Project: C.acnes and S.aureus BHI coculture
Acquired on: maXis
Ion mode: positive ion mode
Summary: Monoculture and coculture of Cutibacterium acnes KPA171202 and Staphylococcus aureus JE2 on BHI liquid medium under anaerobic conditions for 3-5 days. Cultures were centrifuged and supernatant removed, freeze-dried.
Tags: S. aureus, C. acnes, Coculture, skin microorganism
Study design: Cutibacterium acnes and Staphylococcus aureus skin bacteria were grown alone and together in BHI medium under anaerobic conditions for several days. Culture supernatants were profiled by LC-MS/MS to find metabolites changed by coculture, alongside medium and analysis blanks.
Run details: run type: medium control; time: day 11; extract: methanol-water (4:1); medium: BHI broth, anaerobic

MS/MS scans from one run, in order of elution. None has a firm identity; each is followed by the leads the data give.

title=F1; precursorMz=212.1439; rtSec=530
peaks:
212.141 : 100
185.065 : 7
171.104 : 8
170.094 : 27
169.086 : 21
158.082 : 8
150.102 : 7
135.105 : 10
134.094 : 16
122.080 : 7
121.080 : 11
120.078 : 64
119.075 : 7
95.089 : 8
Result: Composition C15H18N+; not identified further. A better scan would help confirm this. Some main peaks are unassigned, so the spectrum may be mixed.

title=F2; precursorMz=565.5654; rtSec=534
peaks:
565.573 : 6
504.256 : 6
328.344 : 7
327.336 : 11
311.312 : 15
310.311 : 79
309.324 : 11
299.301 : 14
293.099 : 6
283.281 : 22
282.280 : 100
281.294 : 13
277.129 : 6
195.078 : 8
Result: Likely formula C36H72N2O2 ([M+H]+, ion C36H73N2O2+).

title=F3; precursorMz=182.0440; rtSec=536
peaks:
182.043 : 7 "precursor"
164.067 : 2
156.063 : 2
155.052 : 14
154.048 : 100 "C7H8NO3+ loss of CO"
140.080 : 4
137.040 : 6
136.038 : 59 "C7H6NO2+ loss of CH2O2"
127.052 : 2
126.051 : 5
122.061 : 3
118.027 : 2
109.047 : 4
108.043 : 67
Result: Best ion formula, uncertain: C8H8NO4+. This spectrum alone may not be enough to confirm it.

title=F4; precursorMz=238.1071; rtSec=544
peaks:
238.108 : 7 "precursor"
195.147 : 8
192.102 : 46
166.116 : 7
154.051 : 8
151.096 : 7
147.098 : 21
146.096 : 100 "C10H12N+ loss of C2H4O4"
129.069 : 10 "C10H9+"
120.078 : 17
119.072 : 7
118.065 : 16 "C8H8N+"
105.068 : 13
103.054 : 9 "C8H7+"
Result: Likely formula C12H15NO4 ([M+H]+, ion C12H16NO4+). A better scan would help confirm this.

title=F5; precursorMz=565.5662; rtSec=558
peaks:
565.558 : 3 "precursor"
562.396 : 4
328.344 : 3
327.345 : 7
312.321 : 3
311.309 : 24
310.309 : 100 "C20H40NO+"
309.327 : 13
300.305 : 4
299.308 : 16
283.284 : 13
282.278 : 93 "C18H36NO+"
281.292 : 11
215.136 : 3
Result: [M+H]+ of C36H72N2O2; probably N-[2-(hexadecanoylamino)ethyl]octadecanamide, CCCCCCCCCCCCCCCCCC(=O)NCCNC(=O)CCCCCCCCCCCCCCC or a near isomer. A better scan would help confirm this.
Candidates for C36H72N2O2 [M+H]+, with the chance of each: N-[2-(hexadecanoylamino)ethyl]octadecanamide, CCCCCCCCCCCCCCCCCC(=O)NCCNC(=O)CCCCCCCCCCCCCCC (74%); other (26%)

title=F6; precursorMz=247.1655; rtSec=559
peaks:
231.161 : 10
230.047 : 9
203.103 : 9 "C8H15N2O4+ loss of C3H8"
200.090 : 9
182.080 : 10
172.037 : 8
165.105 : 9
158.119 : 13
149.091 : 17
148.087 : 43 "C10H12O+•"
138.046 : 8
128.069 : 9 "C6H10NO2+"
125.089 : 7
124.087 : 100
Result: Best ion formula, uncertain: C11H23N2O4+.

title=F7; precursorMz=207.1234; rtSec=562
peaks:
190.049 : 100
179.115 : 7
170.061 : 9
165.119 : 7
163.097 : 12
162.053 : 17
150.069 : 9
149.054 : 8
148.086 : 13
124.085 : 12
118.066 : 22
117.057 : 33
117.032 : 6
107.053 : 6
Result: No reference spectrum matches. No formula scored well. Low-mass fragments fit 163.097 C8H11N4+, 148.086 C8H10N3+.

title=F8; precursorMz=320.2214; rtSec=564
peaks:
250.257 : 7
248.080 : 4
231.125 : 4
230.121 : 5
175.060 : 5
172.034 : 4
167.086 : 9 "C13H11+"
166.088 : 15
149.061 : 5
131.048 : 6 "C9H7O+"
121.083 : 14
120.080 : 100 "C8H10N+"
105.066 : 4
103.055 : 5
Result: Likely formula C19H29NO3 ([M+H]+, ion C19H30NO3+). Likely class: Carboxylic acids and derivatives. A better scan would help confirm this.
Candidates for C19H29NO3 [M+H]+, with the chance of each: Phe-C10:0, CCCCCCCCCC(=O)NC(Cc1ccccc1)C(=O)O (30%); 2-(3,7-dimethyloctanoylamino)-3-phenylpropanoic acid, CC(C)CCCC(C)CC(=O)NC(Cc1ccccc1)C(=O)O (5%); other (65%)

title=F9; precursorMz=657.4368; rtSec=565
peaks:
528.302 : 14
527.298 : 21 "C31H43O7+"
471.246 : 16
433.185 : 13 "C23H29O8+"
415.173 : 30 "C23H27O7+"
324.186 : 17
323.185 : 94 "C18H27O5+"
268.128 : 12
267.123 : 100 "C14H19O5+"
219.174 : 14 "C15H23O+"
177.114 : 11
163.111 : 34 "C11H15O+"
149.061 : 17
133.083 : 23
Result: Tentatively CC(C)(C)c1cc(CCC(=O)OCC(CO)(CO)COC(=O)CCc2cc(C(C)(C)C)c(O)c(C(C)(C)C)c2)cc(C(C)(C)C)c1O (C39H60O8, [M+H]+). Likely class: Benzene and substituted derivatives.
Candidates for C39H60O8 [M+H]+, with the chance of each: CC(C)(C)c1cc(CCC(=O)OCC(CO)(CO)COC(=O)CCc2cc(C(C)(C)C)c(O)c(C(C)(C)C)c2)cc(C(C)(C)C)c1O (61%); CC(C)(C)c1cc(CCC(=O)OCC(C)(COC(=O)CCc2cc(C(C)(C)C)c(O)c(C(C)(C)C)c2)C(O)O)cc(C(C)(C)C)c1O (7%); other (32%)

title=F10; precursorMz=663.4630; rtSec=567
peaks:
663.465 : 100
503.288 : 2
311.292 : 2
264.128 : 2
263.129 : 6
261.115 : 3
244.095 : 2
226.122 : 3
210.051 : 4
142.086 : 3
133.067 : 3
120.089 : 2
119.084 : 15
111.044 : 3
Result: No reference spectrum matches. No formula scored well. Low-mass fragments fit 142.086 C7H12NO2+, 111.044 C6H7O2+.

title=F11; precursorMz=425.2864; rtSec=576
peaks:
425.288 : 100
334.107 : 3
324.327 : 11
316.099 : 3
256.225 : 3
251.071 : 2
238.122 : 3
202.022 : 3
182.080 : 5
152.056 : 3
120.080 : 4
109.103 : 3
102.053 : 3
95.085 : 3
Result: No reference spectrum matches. No formula scored well. Low-mass fragments fit 120.080 C8H10N+, 95.085 C7H11+. Commonly read as 120.080 (phenylalanine immonium), though other structures fit.

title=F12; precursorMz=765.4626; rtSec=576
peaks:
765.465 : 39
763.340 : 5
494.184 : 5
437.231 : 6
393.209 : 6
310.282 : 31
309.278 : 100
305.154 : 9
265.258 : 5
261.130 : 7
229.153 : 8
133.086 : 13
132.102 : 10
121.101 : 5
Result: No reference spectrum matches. No formula scored well. Low-mass fragments fit 133.086 C6H13O3+, 121.101 C9H13+.

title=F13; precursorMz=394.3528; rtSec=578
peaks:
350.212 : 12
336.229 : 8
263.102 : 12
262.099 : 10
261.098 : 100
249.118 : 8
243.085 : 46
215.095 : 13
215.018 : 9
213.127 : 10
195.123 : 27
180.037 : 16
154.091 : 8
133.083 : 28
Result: Composition C21H48NO5+; not identified further. A better scan would help confirm this. Some main peaks are unassigned, so the spectrum may be mixed.

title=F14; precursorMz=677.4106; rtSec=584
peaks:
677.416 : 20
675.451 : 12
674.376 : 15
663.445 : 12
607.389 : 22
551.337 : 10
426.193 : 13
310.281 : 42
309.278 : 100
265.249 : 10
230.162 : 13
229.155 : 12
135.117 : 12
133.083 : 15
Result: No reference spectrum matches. No formula scored well. Low-mass fragments fit 135.117 C10H15+.

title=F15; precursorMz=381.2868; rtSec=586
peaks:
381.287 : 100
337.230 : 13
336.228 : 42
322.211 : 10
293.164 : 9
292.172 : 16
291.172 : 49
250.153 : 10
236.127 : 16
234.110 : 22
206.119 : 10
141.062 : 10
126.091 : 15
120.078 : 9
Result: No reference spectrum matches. No formula scored well. Neutral losses: C2H7N to 336.228. Low-mass fragments fit 126.091 C7H12NO+.
